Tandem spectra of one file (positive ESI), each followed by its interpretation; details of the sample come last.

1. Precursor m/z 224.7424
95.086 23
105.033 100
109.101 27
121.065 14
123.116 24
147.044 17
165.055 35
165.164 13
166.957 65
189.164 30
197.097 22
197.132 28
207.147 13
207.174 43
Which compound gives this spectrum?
No formula scored well. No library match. It comes off at 880 s.

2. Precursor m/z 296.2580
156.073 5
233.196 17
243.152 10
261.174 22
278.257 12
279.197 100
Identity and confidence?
Composition C18H34NO2+; not identified further. This scan alone may not settle the call. Some main peaks are unassigned, so the spectrum may be mixed. It comes off at 884 s.

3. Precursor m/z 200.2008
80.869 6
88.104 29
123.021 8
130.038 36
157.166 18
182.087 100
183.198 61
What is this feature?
Likely formula C12H25NO ([M+H]+, ion C12H26NO+). Some main peaks are unassigned, so the spectrum may be mixed. It comes off at 894 s.

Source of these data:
Source: Homo sapiens
Acquired on: LTQ Orbitrap Velos
This injection: time: 3 hours; method: lipidomics, positive mode; material: Calu-3 2B4 cells; treatment: icMERS-CoV infection
Dataset: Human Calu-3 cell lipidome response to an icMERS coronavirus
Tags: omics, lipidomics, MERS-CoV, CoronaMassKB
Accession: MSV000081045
